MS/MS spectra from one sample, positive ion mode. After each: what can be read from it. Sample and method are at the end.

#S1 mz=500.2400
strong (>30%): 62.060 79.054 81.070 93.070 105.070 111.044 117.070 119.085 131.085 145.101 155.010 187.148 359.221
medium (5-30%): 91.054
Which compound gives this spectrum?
Mass differences fit C2H8NO4P to 359.221. Fragments with one fitting formula: 145.101 C11H13+, 131.085 C10H11+, 119.085 C9H11+, 117.070 C9H9+, 111.044 C6H7O2+, 105.070 C8H9+, 93.070 C7H9+, 91.054 C7H7+, 81.070 C6H9+, 79.054 C6H7+, 62.060 C2H8NO+. Commonly read as 91.054 (benzyl or tropylium), though other structures fit. Formula candidates: C24H39NO8P+ 0.44. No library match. tR 308 s.

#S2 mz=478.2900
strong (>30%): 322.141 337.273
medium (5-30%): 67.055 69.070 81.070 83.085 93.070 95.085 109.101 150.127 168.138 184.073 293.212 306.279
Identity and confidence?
Tentative composition C23H45NO7P+. Likely class: Glycerophospholipids. tR 309 s.
Assigned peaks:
  337.273: C21H37O3+
  322.141: C13H25NO6P+
  306.279: C20H36NO+
  184.073: C5H15NO4P+
  168.138: C10H18NO+
  150.127: C10H16N+
  109.101: C8H13+
  95.085: C7H11+
  93.070: C7H9+
  83.085: C6H11+
  81.070: C6H9+
  69.070: C5H9+
  67.055: C5H7+

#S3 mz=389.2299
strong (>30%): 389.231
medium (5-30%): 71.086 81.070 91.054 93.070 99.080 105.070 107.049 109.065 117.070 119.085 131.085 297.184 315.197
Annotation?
Tentative composition C23H33O5+. This scan alone may not settle the call. tR 309 s.
Assigned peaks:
  389.231: precursor
  297.184: C20H25O2+ (loss of C3H8O3)
  131.085: C10H11+
  119.085: C9H11+
  117.070: C9H9+
  109.065: C7H9O+
  107.049: C7H7O+
  105.070: C8H9+
  99.080: C6H11O+
  93.070: C7H9+
  91.054: C7H7+
  81.070: C6H9+
  71.086: C5H11+

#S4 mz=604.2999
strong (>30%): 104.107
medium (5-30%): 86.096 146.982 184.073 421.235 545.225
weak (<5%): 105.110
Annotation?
Tentative composition C27H52KNO9P+. This ion alone may not settle the call. tR 309 s.
Assigned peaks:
  545.225: C24H43KO9P+ (loss of C3H9N)
  104.107: C5H14NO+
  86.096: C5H12N+

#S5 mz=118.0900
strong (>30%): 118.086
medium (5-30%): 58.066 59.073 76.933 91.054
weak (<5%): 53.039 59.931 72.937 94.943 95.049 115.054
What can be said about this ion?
No confident formula. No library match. tR 310 s.

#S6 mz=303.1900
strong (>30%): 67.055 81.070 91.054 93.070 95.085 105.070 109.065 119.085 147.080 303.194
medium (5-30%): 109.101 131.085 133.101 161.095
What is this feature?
Fragments with one fitting formula: 133.101 C10H13+, 131.085 C10H11+, 119.085 C9H11+, 109.101 C8H13+, 109.065 C7H9O+, 105.070 C8H9+, 95.085 C7H11+, 93.070 C7H9+, 91.054 C7H7+, 81.070 C6H9+, 67.055 C5H7+. Commonly read as 91.054 (benzyl or tropylium), though other structures fit. Formula candidates: C14H27N2O5+ 0.21. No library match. tR 310 s.

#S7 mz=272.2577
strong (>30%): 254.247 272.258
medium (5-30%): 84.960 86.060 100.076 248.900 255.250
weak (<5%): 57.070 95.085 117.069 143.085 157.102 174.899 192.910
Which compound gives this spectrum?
Ion C16H34NO2+, likely [M+H]+ of C16H33NO2; structure open. tR 310 s.
Ranked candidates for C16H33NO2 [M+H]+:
  CCCCCCCCCCCCN1CCOC(O)C1 (in silico) 0.11
  something else 0.89
Assigned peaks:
  272.258: precursor
  254.247: C16H32NO+ (loss of H2O)
  100.076: C5H10NO+
  86.060: C4H8NO+

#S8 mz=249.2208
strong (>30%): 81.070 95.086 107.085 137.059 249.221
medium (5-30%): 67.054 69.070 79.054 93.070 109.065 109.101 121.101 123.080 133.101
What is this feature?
The ion is C17H29O+. tR 310 s.
Assigned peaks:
  249.221: precursor
  133.101: C10H13+
  123.080: C8H11O+
  121.101: C9H13+
  109.101: C8H13+
  109.065: C7H9O+
  107.085: C8H11+
  95.086: C7H11+
  93.070: C7H9+
  81.070: C6H9+
  79.054: C6H7+
  69.070: C5H9+
  67.054: C5H7+

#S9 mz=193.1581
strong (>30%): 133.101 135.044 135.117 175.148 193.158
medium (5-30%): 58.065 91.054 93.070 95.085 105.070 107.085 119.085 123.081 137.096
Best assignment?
Ion C13H21O+, likely [M+H]+ of C13H20O; structure open. tR 313 s.
Assigned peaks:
  193.158: precursor
  175.148: C13H19+ (loss of H2O)
  137.096: C9H13O+ (loss of C4H8)
  135.117: C10H15+ (loss of C3H6O)
  133.101: C10H13+ (loss of C3H8O)
  123.081: C8H11O+ (loss of C5H10)
  119.085: C9H11+ (loss of C4H10O)
  107.085: C8H11+ (loss of C5H10O)
  105.070: C8H9+ (loss of C5H12O)
  95.085: C7H11+ (loss of C6H10O)
  93.070: C7H9+
  91.054: C7H7+

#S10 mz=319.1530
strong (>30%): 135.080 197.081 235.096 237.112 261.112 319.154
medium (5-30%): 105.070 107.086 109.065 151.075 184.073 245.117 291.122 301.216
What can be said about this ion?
Ion C18H23O5+, likely [M+H]+ of C18H22O5; structure open. tR 313 s.
Assigned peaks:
  319.154: precursor
  291.122: C16H19O5+ (loss of C2H4)
  261.112: C15H17O4+ (loss of C3H6O)
  245.117: C15H17O3+ (loss of C3H6O2)
  237.112: C13H17O4+ (loss of C5H6O)
  235.096: C13H15O4+ (loss of C5H8O)
  197.081: C10H13O4+
  184.073: C9H12O4+•
  151.075: C9H11O2+
  135.080: C9H11O+
  109.065: C7H9O+
  107.086: C8H11+
  105.070: C8H9+

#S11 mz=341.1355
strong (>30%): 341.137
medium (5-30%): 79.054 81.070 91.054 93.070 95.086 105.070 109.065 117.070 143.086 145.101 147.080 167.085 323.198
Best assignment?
Fragments with one fitting formula: 145.101 C11H13+, 143.086 C11H11+, 117.070 C9H9+, 109.065 C7H9O+, 105.070 C8H9+, 95.086 C7H11+, 93.070 C7H9+, 91.054 C7H7+, 81.070 C6H9+, 79.054 C6H7+. Commonly read as 91.054 (benzyl or tropylium), though other structures fit. No confident formula. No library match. tR 313 s.

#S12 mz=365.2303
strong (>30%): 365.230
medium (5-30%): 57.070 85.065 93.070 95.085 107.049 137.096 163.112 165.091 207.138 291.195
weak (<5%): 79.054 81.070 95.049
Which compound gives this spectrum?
Tentative composition C21H33O5+. This scan alone may not settle the call. tR 314 s.
Assigned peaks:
  365.230: precursor
  291.195: C18H27O3+ (loss of C3H6O2)
  207.138: C13H19O2+
  165.091: C10H13O2+
  163.112: C11H15O+
  137.096: C9H13O+
  107.049: C7H7O+
  95.085: C7H11+
  95.049: C6H7O+
  93.070: C7H9+
  85.065: C5H9O+
  81.070: C6H9+
  79.054: C6H7+
  57.070: C4H9+

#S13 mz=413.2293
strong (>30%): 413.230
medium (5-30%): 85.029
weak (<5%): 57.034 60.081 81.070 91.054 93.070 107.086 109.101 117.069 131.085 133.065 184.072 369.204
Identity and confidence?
Tentative composition C23H34NaO5+. tR 315 s.
Assigned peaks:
  413.230: precursor
  184.072: C9H12O4+•
  133.065: C9H9O+
  131.085: C10H11+
  117.069: C9H9+
  109.101: C8H13+
  107.086: C8H11+
  93.070: C7H9+
  91.054: C7H7+
  85.029: C4H5O2+
  81.070: C6H9+
  57.034: C3H5O+

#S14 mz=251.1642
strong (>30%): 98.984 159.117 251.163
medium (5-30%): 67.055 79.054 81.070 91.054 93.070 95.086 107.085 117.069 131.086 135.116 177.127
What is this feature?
The ion is C15H23O3+. tR 316 s.
Assigned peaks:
  251.163: precursor
  177.127: C12H17O+ (loss of C3H6O2)
  159.117: C12H15+ (loss of C3H8O3)
  135.116: C10H15+
  131.086: C10H11+
  117.069: C9H9+
  107.085: C8H11+
  95.086: C7H11+
  93.070: C7H9+
  91.054: C7H7+
  81.070: C6H9+
  79.054: C6H7+
  67.055: C5H7+

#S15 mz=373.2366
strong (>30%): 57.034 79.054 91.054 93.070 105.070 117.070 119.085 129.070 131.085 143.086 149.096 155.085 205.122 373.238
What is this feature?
[M+H]+ of C23H32O4; a weak lead is Prorenoate, CC12CCC(=O)C=C1C1CC1C1C2CCC2(C)C1CCC2(O)CCC(=O)O or something close to it. tR 316 s.
Ranked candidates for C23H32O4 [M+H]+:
  Prorenoate, CC12CCC(=O)C=C1C1CC1C1C2CCC2(C)C1CCC2(O)CCC(=O)O 0.43
  something else 0.57
Assigned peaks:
  373.238: precursor
  205.122: C13H17O2+
  155.085: C12H11+
  149.096: C10H13O+
  143.086: C11H11+
  131.085: C10H11+
  129.070: C10H9+
  119.085: C9H11+
  117.070: C9H9+
  105.070: C8H9+
  93.070: C7H9+
  91.054: C7H7+
  79.054: C6H7+
  57.034: C3H5O+

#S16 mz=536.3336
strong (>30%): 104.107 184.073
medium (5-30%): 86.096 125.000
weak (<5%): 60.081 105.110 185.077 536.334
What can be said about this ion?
Tentatively the lipid LPC 18:2;O (C26H50NO8P, [M+H]+). tR 317 s.
Assigned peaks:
  536.334: precursor
  184.073: C5H15NO4P+
  125.000: C2H6O4P+
  104.107: C5H14NO+
  86.096: C5H12N+
  60.081: C3H10N+

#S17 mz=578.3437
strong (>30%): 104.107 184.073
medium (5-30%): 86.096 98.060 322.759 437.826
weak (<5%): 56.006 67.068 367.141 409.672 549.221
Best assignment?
Likely the lipid PC 20:2;O (C28H52NO9P, [M+H]+). tR 317 s.
Assigned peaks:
  184.073: C5H15NO4P+
  104.107: C5H14NO+
  98.060: C5H8NO+
  86.096: C5H12N+

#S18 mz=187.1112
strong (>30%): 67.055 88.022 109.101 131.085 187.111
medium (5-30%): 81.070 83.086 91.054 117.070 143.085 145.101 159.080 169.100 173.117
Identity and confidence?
Tentative composition C13H15O+. tR 318 s.
Assigned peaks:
  187.111: precursor
  169.100: C13H13+ (loss of H2O)
  159.080: C11H11O+ (loss of C2H4)
  145.101: C11H13+ (loss of C2H2O)
  143.085: C11H11+ (loss of C2H4O)
  131.085: C10H11+ (loss of C3H4O)
  117.070: C9H9+ (loss of C4H6O)
  91.054: C7H7+ (loss of C6H8O)
  83.086: C6H11+
  81.070: C6H9+
  67.055: C5H7+

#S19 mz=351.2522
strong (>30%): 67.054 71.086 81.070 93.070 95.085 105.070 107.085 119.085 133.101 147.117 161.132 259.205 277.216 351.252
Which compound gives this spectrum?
Tentatively the lipid MG 18:3;O (C21H36O5, [M+H-H2O]+). tR 320 s.
Assigned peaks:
  351.252: precursor
  277.216: C18H29O2+ (loss of C3H6O2)
  259.205: C18H27O+ (loss of C3H8O3)
  161.132: C12H17+
  147.117: C11H15+
  133.101: C10H13+
  119.085: C9H11+
  107.085: C8H11+
  105.070: C8H9+
  95.085: C7H11+
  93.070: C7H9+
  81.070: C6H9+
  71.086: C5H11+
  67.054: C5H7+

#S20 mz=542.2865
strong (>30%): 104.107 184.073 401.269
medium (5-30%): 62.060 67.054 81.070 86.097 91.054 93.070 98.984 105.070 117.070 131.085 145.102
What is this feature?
Mass differences fit C2H8NO4P to 401.269. Fragments with one fitting formula: 145.102 C11H13+, 131.085 C10H11+, 117.070 C9H9+, 105.070 C8H9+, 104.107 C5H14NO+, 93.070 C7H9+, 91.054 C7H7+, 86.097 C5H12N+, 81.070 C6H9+, 67.054 C5H7+, 62.060 C2H8NO+. Commonly read as 104.107 (choline), though other structures fit. Formula candidates: C27H45NO8P+ 0.39. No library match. tR 320 s.

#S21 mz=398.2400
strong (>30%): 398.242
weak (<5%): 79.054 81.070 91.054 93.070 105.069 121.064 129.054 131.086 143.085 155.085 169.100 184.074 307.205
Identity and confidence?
Fragments with one fitting formula: 169.100 C13H13+, 155.085 C12H11+, 143.085 C11H11+, 131.086 C10H11+, 121.064 C8H9O+, 105.069 C8H9+, 93.070 C7H9+, 91.054 C7H7+, 81.070 C6H9+, 79.054 C6H7+. Commonly read as 91.054 (benzyl or tropylium), though other structures fit. No confident formula. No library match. tR 321 s.

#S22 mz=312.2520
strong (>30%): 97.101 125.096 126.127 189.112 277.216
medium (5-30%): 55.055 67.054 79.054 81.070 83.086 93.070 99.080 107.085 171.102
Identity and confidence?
Mass differences fit H2O + NH3 to 277.216. Fragments with one fitting formula: 126.127 C8H16N+, 125.096 C8H13O+, 107.085 C8H11+, 99.080 C6H11O+, 97.101 C7H13+, 93.070 C7H9+, 83.086 C6H11+, 81.070 C6H9+, 79.054 C6H7+, 67.054 C5H7+, 55.055 C4H7+. No confident formula. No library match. tR 322 s.

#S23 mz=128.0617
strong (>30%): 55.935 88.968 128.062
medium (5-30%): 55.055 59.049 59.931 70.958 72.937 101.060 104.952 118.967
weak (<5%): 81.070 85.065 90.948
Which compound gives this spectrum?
No confident formula. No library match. tR 326 s.

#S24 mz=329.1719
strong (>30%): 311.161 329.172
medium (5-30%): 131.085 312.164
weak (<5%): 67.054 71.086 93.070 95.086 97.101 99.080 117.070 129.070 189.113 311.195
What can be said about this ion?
Tentative composition C18H26NaO4+. This ion alone may not settle the call. tR 327 s.
Assigned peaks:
  329.172: precursor
  311.161: C18H24NaO3+ (loss of H2O)
  131.085: C10H11+
  129.070: C10H9+
  99.080: C6H11O+
  97.101: C7H13+
  67.054: C5H7+

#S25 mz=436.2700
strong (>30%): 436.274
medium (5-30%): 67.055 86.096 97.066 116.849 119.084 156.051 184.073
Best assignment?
Fragments with one fitting formula: 86.096 C5H12N+, 67.055 C5H7+. No confident formula. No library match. tR 330 s.

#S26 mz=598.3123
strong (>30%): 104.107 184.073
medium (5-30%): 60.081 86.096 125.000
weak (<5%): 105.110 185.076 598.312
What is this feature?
Formula candidates: C30H49NO9P+ 0.72. If right, neutral C30H48NO9P, [M+H]+. If C30H49NO9P+: fragment formulas: 184.073 C5H15NO4P+, 125.000 C2H6O4P+, 104.107 C5H14NO+, 86.096 C5H12N+, 60.081 C3H10N+. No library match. tR 330 s.

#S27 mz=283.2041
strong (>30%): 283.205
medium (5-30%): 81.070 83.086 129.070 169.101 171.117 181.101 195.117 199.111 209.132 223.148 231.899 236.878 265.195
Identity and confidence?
The ion is C20H27O+. tR 331 s.
Assigned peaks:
  283.205: precursor
  265.195: C20H25+ (loss of H2O)
  223.148: C17H19+ (loss of C3H8O)
  209.132: C16H17+ (loss of C4H10O)
  199.111: C14H15O+ (loss of C6H12)
  195.117: C15H15+ (loss of C5H12O)
  181.101: C14H13+
  171.117: C13H15+
  169.101: C13H13+
  129.070: C10H9+
  83.086: C6H11+
  81.070: C6H9+

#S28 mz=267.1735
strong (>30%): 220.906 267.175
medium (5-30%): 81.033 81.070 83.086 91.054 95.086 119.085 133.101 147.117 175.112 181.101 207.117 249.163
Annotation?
Tentative composition C19H23O+. tR 331 s.
Assigned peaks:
  267.175: precursor
  249.163: C19H21+ (loss of H2O)
  207.117: C16H15+ (loss of C3H8O)
  181.101: C14H13+ (loss of C5H10O)
  175.112: C12H15O+ (loss of C7H8)
  147.117: C11H15+
  133.101: C10H13+
  119.085: C9H11+
  95.086: C7H11+
  91.054: C7H7+
  83.086: C6H11+
  81.070: C6H9+
  81.033: C5H5O+

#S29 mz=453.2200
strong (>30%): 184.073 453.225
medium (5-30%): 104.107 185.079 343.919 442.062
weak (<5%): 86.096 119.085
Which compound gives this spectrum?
Fragments with one fitting formula: 119.085 C9H11+, 104.107 C5H14NO+, 86.096 C5H12N+. Commonly read as 104.107 (choline), though other structures fit. No confident formula. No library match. tR 331 s.

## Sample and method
Organism or sample type: Mus musculus
MS platform: Q Exactive
Study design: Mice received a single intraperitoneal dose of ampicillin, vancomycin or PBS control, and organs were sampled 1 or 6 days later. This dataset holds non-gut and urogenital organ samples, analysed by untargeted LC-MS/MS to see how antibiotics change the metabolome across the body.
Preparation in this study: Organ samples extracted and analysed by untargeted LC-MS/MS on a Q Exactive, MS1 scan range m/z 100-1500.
Material: heart
Sex: female
Project: ABX 3D Mouse Plates 22-28
